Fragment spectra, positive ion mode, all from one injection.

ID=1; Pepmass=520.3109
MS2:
productMz 89.057 RelativeIntensity 7,
productMz 95.083 RelativeIntensity 6,
productMz 105.069 RelativeIntensity 10 annotation C8H9+,
productMz 119.086 RelativeIntensity 6,
productMz 133.085 RelativeIntensity 11,
productMz 147.118 RelativeIntensity 8,
productMz 161.131 RelativeIntensity 8 annotation C12H17+,
productMz 166.089 RelativeIntensity 4,
productMz 175.148 RelativeIntensity 4 annotation C13H19+,
productMz 177.110 RelativeIntensity 5,
productMz 203.178 RelativeIntensity 100 annotation C15H23+,
productMz 204.174 RelativeIntensity 11 annotation C14H22N+,
productMz 261.219 RelativeIntensity 11,
productMz 331.173 RelativeIntensity 5 annotation C16H27O7+,
productMz 381.264 RelativeIntensity 6 annotation C22H37O5+,
productMz 383.241 RelativeIntensity 18 annotation C21H35O6+,
productMz 403.241 RelativeIntensity 9,
productMz 443.262 RelativeIntensity 30 annotation C23H39O8+,
productMz 444.270 RelativeIntensity 12 annotation C23H40O8+•,
productMz 463.269 RelativeIntensity 9,
productMz 465.235 RelativeIntensity 6
Result: Ion formula probably C25H46NO10+. Confidence 0.63. RT 367 s.

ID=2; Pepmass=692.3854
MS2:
productMz 133.085 RelativeIntensity 52,
productMz 147.113 RelativeIntensity 20,
productMz 159.118 RelativeIntensity 23,
productMz 173.131 RelativeIntensity 21,
productMz 185.129 RelativeIntensity 27,
productMz 199.149 RelativeIntensity 39 annotation C15H19+,
productMz 255.209 RelativeIntensity 100 annotation C19H27+,
productMz 315.232 RelativeIntensity 28 annotation C21H31O2+,
productMz 375.254 RelativeIntensity 24,
productMz 397.232 RelativeIntensity 22,
productMz 435.280 RelativeIntensity 22,
productMz 457.260 RelativeIntensity 20,
productMz 495.290 RelativeIntensity 20,
productMz 517.273 RelativeIntensity 28,
productMz 555.320 RelativeIntensity 33 annotation C32H45NO7+•,
productMz 577.302 RelativeIntensity 35 annotation C31H45O10+,
productMz 615.336 RelativeIntensity 90 annotation C31H51O12+,
productMz 616.345 RelativeIntensity 41 annotation C31H52O12+•,
productMz 635.349 RelativeIntensity 22 annotation C30H53NO13+•,
productMz 637.322 RelativeIntensity 65,
productMz 689.443 RelativeIntensity 40,
productMz 692.384 RelativeIntensity 41 annotation C33H58NO14+ (precursor)
Result: Ion formula probably C33H58NO14+. A better scan would help confirm this. Confidence 0.79. RT 367 s.

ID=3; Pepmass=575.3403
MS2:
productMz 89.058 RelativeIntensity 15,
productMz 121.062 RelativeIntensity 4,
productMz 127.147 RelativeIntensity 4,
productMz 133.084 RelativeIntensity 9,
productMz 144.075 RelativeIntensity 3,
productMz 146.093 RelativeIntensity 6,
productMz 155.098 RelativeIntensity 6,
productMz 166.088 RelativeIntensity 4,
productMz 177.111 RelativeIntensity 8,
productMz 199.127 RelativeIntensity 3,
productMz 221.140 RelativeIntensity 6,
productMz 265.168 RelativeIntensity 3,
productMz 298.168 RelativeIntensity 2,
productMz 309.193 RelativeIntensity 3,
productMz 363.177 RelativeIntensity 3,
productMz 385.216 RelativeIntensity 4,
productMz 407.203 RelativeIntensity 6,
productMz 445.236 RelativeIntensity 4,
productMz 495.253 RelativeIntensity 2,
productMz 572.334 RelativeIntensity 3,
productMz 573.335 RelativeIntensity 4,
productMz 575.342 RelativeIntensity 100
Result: Ion formula probably C29H51O11+. A better scan would help confirm this. RT 368 s.

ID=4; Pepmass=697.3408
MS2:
productMz 133.086 RelativeIntensity 3,
productMz 145.098 RelativeIntensity 3,
productMz 173.132 RelativeIntensity 1 annotation C13H17+,
productMz 185.129 RelativeIntensity 2,
productMz 255.210 RelativeIntensity 5 annotation C19H27+,
productMz 397.231 RelativeIntensity 3,
productMz 457.260 RelativeIntensity 3,
productMz 458.260 RelativeIntensity 1,
productMz 515.293 RelativeIntensity 2,
productMz 517.280 RelativeIntensity 6,
productMz 518.282 RelativeIntensity 2,
productMz 575.317 RelativeIntensity 2,
productMz 577.298 RelativeIntensity 6,
productMz 578.303 RelativeIntensity 2,
productMz 635.334 RelativeIntensity 3,
productMz 636.350 RelativeIntensity 2,
productMz 637.322 RelativeIntensity 15,
productMz 638.322 RelativeIntensity 6,
productMz 639.330 RelativeIntensity 2 annotation C31H52NaO12+,
productMz 695.362 RelativeIntensity 21,
productMz 695.772 RelativeIntensity 1,
productMz 697.342 RelativeIntensity 100 annotation C33H54NaO14+ (precursor)
Result: Ion formula probably C33H54NaO14+. A better scan would help confirm this. Confidence 0.80. RT 367 s.

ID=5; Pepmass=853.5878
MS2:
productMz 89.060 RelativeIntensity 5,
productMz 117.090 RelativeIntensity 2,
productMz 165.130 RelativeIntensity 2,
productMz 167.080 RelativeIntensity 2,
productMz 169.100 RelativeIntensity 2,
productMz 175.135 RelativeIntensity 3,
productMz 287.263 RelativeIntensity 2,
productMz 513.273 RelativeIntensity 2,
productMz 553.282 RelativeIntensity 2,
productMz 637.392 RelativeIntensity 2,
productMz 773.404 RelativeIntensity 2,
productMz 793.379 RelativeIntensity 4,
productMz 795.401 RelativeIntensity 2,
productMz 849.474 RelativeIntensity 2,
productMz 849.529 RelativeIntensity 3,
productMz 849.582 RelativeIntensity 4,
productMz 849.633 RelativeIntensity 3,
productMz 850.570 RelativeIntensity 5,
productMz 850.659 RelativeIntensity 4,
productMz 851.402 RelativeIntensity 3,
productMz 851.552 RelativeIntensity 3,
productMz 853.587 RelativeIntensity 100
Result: Ion formula probably C42H86NaO15+. Another ion of the same compound would help confirm this. RT 366 s.

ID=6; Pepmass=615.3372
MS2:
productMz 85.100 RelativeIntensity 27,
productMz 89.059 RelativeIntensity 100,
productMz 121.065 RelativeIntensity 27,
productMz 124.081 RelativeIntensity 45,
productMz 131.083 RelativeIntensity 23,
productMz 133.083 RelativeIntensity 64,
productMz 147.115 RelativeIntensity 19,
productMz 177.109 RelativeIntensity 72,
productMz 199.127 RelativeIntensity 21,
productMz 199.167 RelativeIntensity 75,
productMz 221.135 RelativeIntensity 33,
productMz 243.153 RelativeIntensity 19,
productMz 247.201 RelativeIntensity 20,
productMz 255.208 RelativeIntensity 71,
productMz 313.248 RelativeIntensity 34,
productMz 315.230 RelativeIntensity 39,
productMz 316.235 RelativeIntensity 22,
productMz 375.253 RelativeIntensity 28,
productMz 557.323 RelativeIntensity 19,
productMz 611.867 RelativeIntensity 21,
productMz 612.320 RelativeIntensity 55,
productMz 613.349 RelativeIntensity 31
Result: Ion formula probably C31H51O12+. A better scan would help confirm this. Much of the strong signal is not assigned to this ion. RT 368 s.

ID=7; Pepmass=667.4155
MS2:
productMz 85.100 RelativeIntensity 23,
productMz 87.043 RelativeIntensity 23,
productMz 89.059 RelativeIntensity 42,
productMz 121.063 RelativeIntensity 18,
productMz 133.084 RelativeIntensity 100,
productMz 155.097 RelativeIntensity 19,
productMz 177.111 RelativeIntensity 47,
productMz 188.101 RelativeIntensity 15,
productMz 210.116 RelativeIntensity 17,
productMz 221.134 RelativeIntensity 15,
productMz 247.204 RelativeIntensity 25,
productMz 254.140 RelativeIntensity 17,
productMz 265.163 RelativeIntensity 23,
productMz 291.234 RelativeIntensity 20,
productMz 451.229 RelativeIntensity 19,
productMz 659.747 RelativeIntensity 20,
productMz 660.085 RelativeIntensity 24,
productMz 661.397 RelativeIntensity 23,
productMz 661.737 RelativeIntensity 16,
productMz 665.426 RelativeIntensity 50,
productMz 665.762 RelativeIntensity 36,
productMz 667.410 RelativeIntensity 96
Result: Low-mass fragments fit 89.059 C4H9O2+, 87.043 C4H7O2+, 85.100 C6H13+. Possible markers: 89.059 (polyethylene glycol unit). RT 370 s.

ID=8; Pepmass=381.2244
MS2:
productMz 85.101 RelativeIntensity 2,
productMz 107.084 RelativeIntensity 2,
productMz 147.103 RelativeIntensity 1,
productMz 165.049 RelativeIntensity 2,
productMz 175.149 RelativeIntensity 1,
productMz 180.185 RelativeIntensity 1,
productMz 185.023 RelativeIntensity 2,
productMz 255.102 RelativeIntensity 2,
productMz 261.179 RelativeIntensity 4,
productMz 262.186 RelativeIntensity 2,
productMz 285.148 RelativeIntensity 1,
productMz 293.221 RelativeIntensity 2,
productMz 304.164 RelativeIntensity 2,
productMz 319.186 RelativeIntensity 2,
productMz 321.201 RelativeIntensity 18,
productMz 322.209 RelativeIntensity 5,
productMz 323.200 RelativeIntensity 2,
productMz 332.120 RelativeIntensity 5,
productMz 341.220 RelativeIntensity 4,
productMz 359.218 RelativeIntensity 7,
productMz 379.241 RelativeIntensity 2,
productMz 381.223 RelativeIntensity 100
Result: Ion formula probably C19H34NaO6+. RT 368 s.

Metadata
Organism: Homo sapiens
MS platform: maXis
Study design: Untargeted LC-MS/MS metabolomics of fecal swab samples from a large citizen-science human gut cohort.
Material: feces
Extract: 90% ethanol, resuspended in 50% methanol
Clinical group: unhealthy (not otherwise specified)
Title: AmericanGut3K dataset
Tags: Fecal
